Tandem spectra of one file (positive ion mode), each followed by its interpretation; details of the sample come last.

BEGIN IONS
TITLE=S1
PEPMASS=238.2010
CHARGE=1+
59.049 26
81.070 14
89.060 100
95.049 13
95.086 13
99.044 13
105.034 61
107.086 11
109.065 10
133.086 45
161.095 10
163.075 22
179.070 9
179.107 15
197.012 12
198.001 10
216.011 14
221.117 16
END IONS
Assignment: Tentative composition C11H28NO4+. RT = 136 s.
Assigned peaks: 59.049 C3H7O+; 81.070 C6H9+; 89.060 C4H9O2+; 95.049 C6H7O+; 95.086 C7H11+; 99.044 C5H7O2+; 107.086 C8H11+; 109.065 C7H9O+

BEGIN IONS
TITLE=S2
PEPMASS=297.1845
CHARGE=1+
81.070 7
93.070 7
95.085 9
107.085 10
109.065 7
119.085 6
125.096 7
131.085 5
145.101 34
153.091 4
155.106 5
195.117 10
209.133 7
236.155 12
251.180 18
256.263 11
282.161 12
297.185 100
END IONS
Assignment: The ion is C20H25O2+. This scan alone may not settle the call. RT = 288 s.
Assigned peaks: 81.070 C6H9+; 93.070 C7H9+; 95.085 C7H11+; 107.085 C8H11+; 109.065 C7H9O+; 119.085 C9H11+; 125.096 C8H13O+; 131.085 C10H11+; 145.101 C11H13+; 153.091 C9H13O2+; 155.106 C9H15O2+; 195.117 C15H15+; 209.133 C16H17+ (loss of C4H8O2); 236.155 C18H20+•; 251.180 C19H23+ (loss of CH2O2); 282.161 C19H22O2+•; 297.185 precursor

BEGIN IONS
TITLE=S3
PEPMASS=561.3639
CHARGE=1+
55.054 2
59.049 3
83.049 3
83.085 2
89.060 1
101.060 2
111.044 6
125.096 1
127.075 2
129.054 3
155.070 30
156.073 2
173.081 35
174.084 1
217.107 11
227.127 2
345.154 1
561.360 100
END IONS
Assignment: Candidate ion formulas, none certain: C29H53O10+ (score 0.51, explains 94%); C30H49N4O6+ (score 0.22, explains 88%). The first would be C29H52O10 as [M+H]+. Assuming C29H53O10+: assigned ions: 345.154 C16H25O8+, 227.127 C12H19O4+, 217.107 C10H17O5+, 173.081 C8H13O4+, 155.070 C8H11O3+, 129.054 C6H9O3+, 127.075 C7H11O2+, 111.044 C6H7O2+, 101.060 C5H9O2+, 89.060 C4H9O2+, 83.085 C6H11+, 83.049 C5H7O+, 59.049 C3H7O+, 55.054 C4H7+. RT = 320 s

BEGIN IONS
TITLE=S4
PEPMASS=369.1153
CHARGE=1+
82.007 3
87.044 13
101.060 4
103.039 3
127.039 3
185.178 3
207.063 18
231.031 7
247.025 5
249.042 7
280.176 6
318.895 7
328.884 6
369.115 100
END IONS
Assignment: Tentative composition C15H22NaO9+. This scan alone may not settle the call. RT = 43 s

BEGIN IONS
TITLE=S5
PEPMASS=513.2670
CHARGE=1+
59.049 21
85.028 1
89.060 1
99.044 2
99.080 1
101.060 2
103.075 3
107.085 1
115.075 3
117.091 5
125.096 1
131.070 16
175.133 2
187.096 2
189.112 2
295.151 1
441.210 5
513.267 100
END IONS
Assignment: Fragments with one fitting formula: 131.070 C6H11O3+, 125.096 C8H13O+, 117.091 C6H13O2+, 115.075 C6H11O2+, 107.085 C8H11+, 103.075 C5H11O2+, 101.060 C5H9O2+, 99.080 C6H11O+, 99.044 C5H7O2+, 89.060 C4H9O2+, 85.028 C4H5O2+, 59.049 C3H7O+. Candidate ion formulas, none certain: C24H42NaO10+ (score 0.36, explains 97%); C26H41O10+ (score 0.16, explains 94%). RT = 295 s

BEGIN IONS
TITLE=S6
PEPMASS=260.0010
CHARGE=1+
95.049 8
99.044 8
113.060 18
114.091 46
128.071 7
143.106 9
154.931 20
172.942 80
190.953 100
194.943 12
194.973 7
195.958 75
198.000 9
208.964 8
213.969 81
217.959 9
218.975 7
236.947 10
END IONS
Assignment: No annotation. RT = 89 s

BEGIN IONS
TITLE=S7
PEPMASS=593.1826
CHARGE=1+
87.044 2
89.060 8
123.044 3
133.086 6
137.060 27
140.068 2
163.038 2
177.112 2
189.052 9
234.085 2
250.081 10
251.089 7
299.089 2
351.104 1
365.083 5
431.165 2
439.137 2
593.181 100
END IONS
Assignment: C26H34NaO14+; most likely C26H34O14 as [M+Na]+. No structure assigned. This scan alone may not settle the call. RT = 181 s.
Assigned peaks: 87.044 C4H7O2+; 89.060 C4H9O2+; 123.044 C7H7O2+; 133.086 C6H13O3+; 137.060 C8H9O2+; 163.038 C9H7O3+; 177.112 C8H17O4+; 189.052 C9H10NaO3+; 250.081 C11H15NaO5+•; 251.089 C11H16NaO5+; 299.089 C15H16NaO5+; 351.104 C15H20NaO8+; 365.083 C15H18NaO9+; 439.137 C22H24NaO8+; 593.181 precursor
Structure candidates for C26H34O14 [M+Na]+, most likely first: COc1cc(C(=O)OCC2OC(Oc3c(OC)cc(CC(O)CO)cc3OC)C(O)C(O)C2O)cc(OC)c1O (in silico), p=11%; none of these, p=89%

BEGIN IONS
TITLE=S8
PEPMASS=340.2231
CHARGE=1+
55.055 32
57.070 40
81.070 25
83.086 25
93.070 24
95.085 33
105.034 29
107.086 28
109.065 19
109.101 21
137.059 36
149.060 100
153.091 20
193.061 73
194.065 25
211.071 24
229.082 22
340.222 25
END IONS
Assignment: Fragments with one fitting formula: 109.101 C8H13+, 109.065 C7H9O+, 107.086 C8H11+, 95.085 C7H11+, 93.070 C7H9+, 83.086 C6H11+, 81.070 C6H9+, 57.070 C4H9+, 55.055 C4H7+. RT = 306 s

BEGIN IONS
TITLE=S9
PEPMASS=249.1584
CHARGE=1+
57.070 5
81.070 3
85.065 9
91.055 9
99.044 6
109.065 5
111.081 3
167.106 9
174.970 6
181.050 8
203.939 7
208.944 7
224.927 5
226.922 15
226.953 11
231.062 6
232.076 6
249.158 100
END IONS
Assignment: Tentative composition C14H21N2O2+. This scan alone may not settle the call. RT = 76 s

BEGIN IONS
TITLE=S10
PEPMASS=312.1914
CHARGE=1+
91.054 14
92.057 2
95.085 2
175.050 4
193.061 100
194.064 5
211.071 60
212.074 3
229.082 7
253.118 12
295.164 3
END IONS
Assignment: Tentative composition C15H26N3O4+. Some main peaks are unassigned, so the spectrum may be mixed. RT = 328 s

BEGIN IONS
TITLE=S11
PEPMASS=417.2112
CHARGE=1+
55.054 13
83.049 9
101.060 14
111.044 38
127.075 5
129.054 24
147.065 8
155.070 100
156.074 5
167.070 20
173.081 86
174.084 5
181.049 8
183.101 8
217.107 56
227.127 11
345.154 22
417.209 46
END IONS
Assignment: C20H33O9+; most likely C20H32O9 as [M+H]+. No structure assigned. RT = 305 s.
Assigned peaks: 55.054 C4H7+; 83.049 C5H7O+; 101.060 C5H9O2+; 111.044 C6H7O2+; 127.075 C7H11O2+; 129.054 C6H9O3+; 147.065 C6H11O4+; 155.070 C8H11O3+; 167.070 C9H11O3+; 173.081 C8H13O4+; 181.049 C9H9O4+; 183.101 C10H15O3+; 217.107 C10H17O5+; 227.127 C12H19O4+; 345.154 C16H25O8+ (loss of C4H8O); 417.209 precursor
Structure candidates for C20H32O9 [M+H]+, most likely first: O=C1CCCCC(=O)OCCOCCOC(=O)CCCCC(=O)OCCCCO1 (in silico), p=12%; CC1CCOC(=O)CCCCC(=O)OCCOCCOC(=O)CCCCC(=O)O1 (in silico), p=3%; none of these, p=85%

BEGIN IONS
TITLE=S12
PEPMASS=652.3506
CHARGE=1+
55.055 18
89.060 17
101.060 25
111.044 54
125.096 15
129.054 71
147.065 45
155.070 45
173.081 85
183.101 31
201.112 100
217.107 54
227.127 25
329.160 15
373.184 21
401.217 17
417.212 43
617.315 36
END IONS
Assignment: C30H54NO14+; most likely C30H50O14 as [M+NH4]+. No structure assigned. RT = 317 s.
Assigned peaks: 55.055 C4H7+; 89.060 C4H9O2+; 101.060 C5H9O2+; 111.044 C6H7O2+; 125.096 C8H13O+; 129.054 C6H9O3+; 147.065 C6H11O4+; 155.070 C8H11O3+; 173.081 C8H13O4+; 183.101 C10H15O3+; 201.112 C10H17O4+; 217.107 C10H17O5+; 227.127 C12H19O4+; 329.160 C16H25O7+; 401.217 C20H33O8+; 417.212 C20H33O9+; 617.315 C30H49O13+ (loss of H2O + NH3)

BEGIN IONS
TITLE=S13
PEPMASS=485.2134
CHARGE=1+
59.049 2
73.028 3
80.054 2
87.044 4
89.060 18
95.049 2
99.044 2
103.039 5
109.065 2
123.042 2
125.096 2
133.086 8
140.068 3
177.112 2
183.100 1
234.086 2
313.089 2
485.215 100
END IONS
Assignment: Tentative composition C25H34NaO8+. This scan alone may not settle the call. RT = 250 s.
Assigned peaks: 59.049 C3H7O+; 73.028 C3H5O2+; 87.044 C4H7O2+; 89.060 C4H9O2+; 95.049 C6H7O+; 99.044 C5H7O2+; 103.039 C4H7O3+; 109.065 C7H9O+; 123.042 C5H8NaO2+; 125.096 C8H13O+; 133.086 C6H13O3+; 177.112 C8H17O4+; 183.100 C10H15O3+; 234.086 C11H15NaO4+•; 313.089 C12H18NaO8+; 485.215 precursor

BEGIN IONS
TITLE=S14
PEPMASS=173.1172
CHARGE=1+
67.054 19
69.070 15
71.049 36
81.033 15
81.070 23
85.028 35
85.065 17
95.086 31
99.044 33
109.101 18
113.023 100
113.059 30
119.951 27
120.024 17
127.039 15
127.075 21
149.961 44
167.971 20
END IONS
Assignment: C9H17O3+; most likely C9H16O3 as [M+H]+. No structure assigned. RT = 11 s.
Assigned peaks: 67.054 C5H7+; 69.070 C5H9+; 71.049 C4H7O+; 81.033 C5H5O+ (loss of C4H12O2); 81.070 C6H9+ (loss of C3H8O3); 85.028 C4H5O2+ (loss of C5H12O); 85.065 C5H9O+ (loss of C4H8O2); 95.086 C7H11+ (loss of C2H6O3); 99.044 C5H7O2+ (loss of C4H10O); 109.101 C8H13+ (loss of CH2O2 + H2O); 113.059 C6H9O2+ (loss of C3H8O); 127.075 C7H11O2+ (loss of C2H6O)

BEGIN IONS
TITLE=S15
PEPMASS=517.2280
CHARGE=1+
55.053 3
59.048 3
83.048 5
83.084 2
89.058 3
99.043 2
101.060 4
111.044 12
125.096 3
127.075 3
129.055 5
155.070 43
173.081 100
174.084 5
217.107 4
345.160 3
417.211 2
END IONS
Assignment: Tentative composition C24H37O12+. RT = 320 s.
Assigned peaks: 111.044 C6H7O2+; 129.055 C6H9O3+; 155.070 C8H11O3+; 173.081 C8H13O4+; 217.107 C10H17O5+

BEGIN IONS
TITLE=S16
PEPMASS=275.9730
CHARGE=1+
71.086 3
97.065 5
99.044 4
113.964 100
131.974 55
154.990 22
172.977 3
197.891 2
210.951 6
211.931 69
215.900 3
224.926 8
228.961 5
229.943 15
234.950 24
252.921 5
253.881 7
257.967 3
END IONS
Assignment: Reads as inorganic or metal-containing ion. RT = 99 s

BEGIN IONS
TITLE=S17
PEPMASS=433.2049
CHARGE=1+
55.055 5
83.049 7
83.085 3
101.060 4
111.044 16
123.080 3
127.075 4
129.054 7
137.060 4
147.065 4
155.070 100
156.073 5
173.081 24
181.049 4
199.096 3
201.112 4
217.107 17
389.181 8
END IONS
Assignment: Fragments with one fitting formula: 173.081 C8H13O4+, 155.070 C8H11O3+, 129.054 C6H9O3+, 111.044 C6H7O2+, 83.049 C5H7O+. Candidate ion formulas, none certain: C20H33O10+ (score 0.32, explains 96%). RT = 274 s

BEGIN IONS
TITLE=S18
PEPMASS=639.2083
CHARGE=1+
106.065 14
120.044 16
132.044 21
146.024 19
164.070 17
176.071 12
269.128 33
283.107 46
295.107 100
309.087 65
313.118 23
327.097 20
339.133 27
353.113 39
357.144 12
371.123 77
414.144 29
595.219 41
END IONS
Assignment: Precursor loses CO2 to 595.219. Fragments with one fitting formula: 106.065 C7H8N+. Candidate ion formulas, none certain: C34H31N4O9+ (score 0.15, explains 100%). RT = 324 s

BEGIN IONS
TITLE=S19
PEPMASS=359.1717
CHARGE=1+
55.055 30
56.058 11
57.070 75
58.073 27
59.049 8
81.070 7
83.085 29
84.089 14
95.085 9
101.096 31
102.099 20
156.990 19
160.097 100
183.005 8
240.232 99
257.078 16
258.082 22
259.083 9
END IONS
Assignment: Fragments with one fitting formula: 160.097 C7H14NO3+, 101.096 C6H13O+, 95.085 C7H11+, 83.085 C6H11+, 81.070 C6H9+, 59.049 C3H7O+, 57.070 C4H9+, 55.055 C4H7+. RT = 300 s

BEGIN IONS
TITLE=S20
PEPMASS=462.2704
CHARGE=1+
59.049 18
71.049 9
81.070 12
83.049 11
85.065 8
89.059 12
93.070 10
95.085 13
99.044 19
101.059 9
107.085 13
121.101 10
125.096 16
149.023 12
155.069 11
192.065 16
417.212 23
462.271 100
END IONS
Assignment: Tentative composition C22H40NO9+. RT = 304 s.
Assigned peaks: 59.049 C3H7O+; 71.049 C4H7O+; 81.070 C6H9+; 83.049 C5H7O+; 85.065 C5H9O+; 89.059 C4H9O2+; 93.070 C7H9+; 95.085 C7H11+; 99.044 C5H7O2+; 101.059 C5H9O2+; 107.085 C8H11+; 121.101 C9H13+; 125.096 C8H13O+; 149.023 C8H5O3+; 155.069 C8H11O3+; 192.065 C10H10NO3+; 417.212 C20H33O9+ (loss of C2H7N); 462.271 precursor

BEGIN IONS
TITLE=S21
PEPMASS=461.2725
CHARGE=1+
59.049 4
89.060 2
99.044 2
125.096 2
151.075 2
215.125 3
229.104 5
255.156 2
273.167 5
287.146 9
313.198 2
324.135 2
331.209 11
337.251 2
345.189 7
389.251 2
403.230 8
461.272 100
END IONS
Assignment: C21H42NaO9+; most likely C21H42O9 as [M+Na]+. No structure assigned. RT = 267 s.
Assigned peaks: 59.049 C3H7O+; 89.060 C4H9O2+; 99.044 C5H7O2+; 125.096 C8H13O+; 151.075 C9H11O2+; 215.125 C9H20NaO4+; 229.104 C9H18NaO5+; 255.156 C12H24NaO4+; 273.167 C12H26NaO5+; 287.146 C12H24NaO6+; 313.198 C15H30NaO5+; 331.209 C15H32NaO6+; 345.189 C15H30NaO7+; 389.251 C18H38NaO7+ (loss of C3H4O2); 403.230 C18H36NaO8+ (loss of C3H6O); 461.272 precursor
Structure candidates for C21H42O9 [M+Na]+, most likely first: CC(O)COC(C)COC(C)COC(C)COC(C)COC(C)COC(C)C(=O)O (in silico), p=8%; CC(O)COC(C)COC(C)COC(C)COC(C)COC(C)COCCC(=O)O, p=6%; CC(=O)COC(C)COC(CO)COC(C)COC(C)COC(C)COC(C)CO (in silico), p=5%; none of these, p=81%

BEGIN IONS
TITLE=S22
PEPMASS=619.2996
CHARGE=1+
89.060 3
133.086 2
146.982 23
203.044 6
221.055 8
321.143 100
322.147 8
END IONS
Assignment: Tentative composition C24H54NaO12P2+. RT = 243 s.
Assigned peaks: 221.055 C6H15NaO5P+; 321.143 C12H27NaO6P+

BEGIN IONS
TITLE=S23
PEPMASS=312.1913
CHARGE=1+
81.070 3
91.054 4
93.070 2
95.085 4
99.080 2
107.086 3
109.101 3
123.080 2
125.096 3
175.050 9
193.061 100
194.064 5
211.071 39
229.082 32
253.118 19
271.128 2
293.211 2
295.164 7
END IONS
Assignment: Tentative composition C15H26N3O4+. Some main peaks are unassigned, so the spectrum may be mixed. RT = 305 s

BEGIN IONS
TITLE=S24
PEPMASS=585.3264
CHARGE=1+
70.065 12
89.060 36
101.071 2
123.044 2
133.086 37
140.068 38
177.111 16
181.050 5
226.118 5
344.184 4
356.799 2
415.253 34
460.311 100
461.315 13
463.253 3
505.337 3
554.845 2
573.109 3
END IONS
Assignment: Fragments with one fitting formula: 133.086 C6H13O3+, 89.060 C4H9O2+, 70.065 C4H8N+. Commonly read as 133.086 (polyethylene glycol unit), 89.060 (polyethylene glycol unit), though other structures fit. RT = 160 s

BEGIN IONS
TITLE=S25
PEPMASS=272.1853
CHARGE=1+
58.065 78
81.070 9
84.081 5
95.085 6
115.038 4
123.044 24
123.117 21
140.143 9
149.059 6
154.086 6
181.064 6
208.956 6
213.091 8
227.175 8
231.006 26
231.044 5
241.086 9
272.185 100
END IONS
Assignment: C14H26NO4+; most likely C14H25NO4 as [M+H]+. No structure assigned. RT = 96 s.
Assigned peaks: 58.065 C3H8N+; 81.070 C6H9+; 84.081 C5H10N+; 95.085 C7H11+; 115.038 C5H7O3+; 123.044 C7H7O2+; 123.117 C9H15+; 140.143 C9H18N+; 149.059 C9H9O2+; 154.086 C8H12NO2+; 272.185 precursor
Structure candidates for C14H25NO4 [M+H]+, most likely first: COC(=O)CCC(=O)OC1CC(C)(C)NC(C)(C)C1, p=17%; CC1(C)CC(OC(=O)CCCC(=O)O)CC(C)(C)N1, p=11%; CC(CC(=O)OC1CC(C)(C)NC(C)(C)C1)C(=O)O, p=5%; none of these, p=67%

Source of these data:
Source given for the study: built environment
Mass spectrometer: Q Exactive
Extract: 50% ethanol
Setting: research building
Method: C18 positive ESI Q Exactive Plus
Surface location: floor_stockroom
Material: linoleum surface swab
Project: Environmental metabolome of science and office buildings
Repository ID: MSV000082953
